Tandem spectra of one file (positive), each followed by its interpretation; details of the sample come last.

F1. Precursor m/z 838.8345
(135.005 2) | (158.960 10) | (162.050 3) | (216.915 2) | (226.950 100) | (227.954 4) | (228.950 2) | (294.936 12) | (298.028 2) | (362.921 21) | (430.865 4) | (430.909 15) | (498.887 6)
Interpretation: Probably not a sample metabolite as such: salt cluster ion, C12H8O20F6Na11+. It comes off at 682 s.

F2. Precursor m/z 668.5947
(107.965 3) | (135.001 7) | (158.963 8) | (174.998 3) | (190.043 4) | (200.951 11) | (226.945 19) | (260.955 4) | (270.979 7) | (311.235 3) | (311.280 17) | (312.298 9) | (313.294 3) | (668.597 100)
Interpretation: Best ion formula, uncertain: C42H79NNaO3+. This ion alone may not settle the call. It comes off at 641 s.

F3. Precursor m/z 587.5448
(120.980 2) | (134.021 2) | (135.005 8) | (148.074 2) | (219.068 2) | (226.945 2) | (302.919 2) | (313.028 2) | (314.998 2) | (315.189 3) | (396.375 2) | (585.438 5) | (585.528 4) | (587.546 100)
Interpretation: Likely inorganic or metal-containing ion. This scan alone may not settle the call. It comes off at 635 s.

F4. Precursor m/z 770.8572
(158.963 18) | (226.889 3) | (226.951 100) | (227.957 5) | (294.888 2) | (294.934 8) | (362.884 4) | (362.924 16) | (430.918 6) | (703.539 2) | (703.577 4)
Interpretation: Probably not a sample metabolite as such: salt cluster ion, C11H7O18F6Na10+. This scan alone may not settle the call. It comes off at 678 s.

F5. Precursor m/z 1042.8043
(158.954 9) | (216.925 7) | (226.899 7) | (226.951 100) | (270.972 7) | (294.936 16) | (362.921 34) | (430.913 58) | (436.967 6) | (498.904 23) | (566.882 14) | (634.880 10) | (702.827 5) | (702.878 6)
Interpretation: Probably not a sample metabolite as such: salt cluster ion, C15H13O28F3Na15+. It comes off at 681 s.

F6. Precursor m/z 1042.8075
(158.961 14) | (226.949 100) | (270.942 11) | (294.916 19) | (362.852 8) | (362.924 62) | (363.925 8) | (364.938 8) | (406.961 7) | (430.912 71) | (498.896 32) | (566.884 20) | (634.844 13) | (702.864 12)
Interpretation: Probably not a sample metabolite as such: salt cluster ion, C15H11O26F6Na14+. It comes off at 683 s.

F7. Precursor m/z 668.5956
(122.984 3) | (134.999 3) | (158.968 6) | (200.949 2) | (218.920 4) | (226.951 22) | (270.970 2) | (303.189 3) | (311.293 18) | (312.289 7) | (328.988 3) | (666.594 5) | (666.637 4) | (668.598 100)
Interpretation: Likely inorganic or metal-containing ion. It comes off at 643 s.

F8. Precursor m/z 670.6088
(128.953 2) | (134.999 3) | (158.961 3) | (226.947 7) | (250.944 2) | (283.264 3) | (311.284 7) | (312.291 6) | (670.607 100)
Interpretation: Likely inorganic or metal-containing ion. This scan alone may not settle the call. It comes off at 688 s.

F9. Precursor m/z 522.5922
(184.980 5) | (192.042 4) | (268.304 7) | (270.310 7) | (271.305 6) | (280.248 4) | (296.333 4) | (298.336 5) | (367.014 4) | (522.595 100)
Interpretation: Best ion formula, uncertain: C36H76N+. This scan alone may not settle the call. It comes off at 669 s.

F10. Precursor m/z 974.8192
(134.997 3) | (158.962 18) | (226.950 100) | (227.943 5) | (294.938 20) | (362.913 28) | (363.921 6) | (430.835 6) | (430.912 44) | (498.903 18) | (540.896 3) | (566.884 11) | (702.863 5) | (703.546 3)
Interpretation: Probably not a sample metabolite as such: salt cluster ion, C14H14O28Na15+. It comes off at 712 s.

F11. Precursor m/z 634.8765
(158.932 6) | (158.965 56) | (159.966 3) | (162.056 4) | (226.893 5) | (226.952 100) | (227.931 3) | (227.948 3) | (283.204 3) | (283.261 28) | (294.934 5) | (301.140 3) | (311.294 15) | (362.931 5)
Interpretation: Likely inorganic or metal-containing ion. It comes off at 696 s.

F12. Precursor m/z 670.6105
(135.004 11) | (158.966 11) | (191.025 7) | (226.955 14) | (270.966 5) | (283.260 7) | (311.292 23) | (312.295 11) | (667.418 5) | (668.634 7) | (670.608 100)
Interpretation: Likely inorganic or metal-containing ion. This scan alone may not settle the call. It comes off at 687 s.

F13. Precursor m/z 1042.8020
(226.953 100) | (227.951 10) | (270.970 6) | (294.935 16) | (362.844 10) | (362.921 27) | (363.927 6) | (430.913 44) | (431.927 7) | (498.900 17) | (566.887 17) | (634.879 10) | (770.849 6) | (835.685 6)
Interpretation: Probably not a sample metabolite as such: salt cluster ion, C15H13O28F3Na15+. It comes off at 675 s.

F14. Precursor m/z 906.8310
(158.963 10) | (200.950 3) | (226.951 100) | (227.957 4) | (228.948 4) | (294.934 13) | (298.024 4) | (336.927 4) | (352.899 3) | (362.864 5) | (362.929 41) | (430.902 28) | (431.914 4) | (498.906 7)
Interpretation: Probably not a sample metabolite as such: salt cluster ion, C13H13O26Na14+. This scan alone may not settle the call. It comes off at 632 s.

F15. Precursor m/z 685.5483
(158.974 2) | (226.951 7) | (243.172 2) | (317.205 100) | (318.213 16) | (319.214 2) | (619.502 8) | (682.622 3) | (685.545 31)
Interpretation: Best ion formula, uncertain: C45H74NaO3+. This scan alone may not settle the call. Much of the strong signal is not assigned to this ion. It comes off at 660 s.

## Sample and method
Source given for the study: animalia
Mass spectrometer: maXis
Preparation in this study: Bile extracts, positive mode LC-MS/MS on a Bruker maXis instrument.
Material: bile
Method: positive mode LC-MS/MS, maXis
Dataset: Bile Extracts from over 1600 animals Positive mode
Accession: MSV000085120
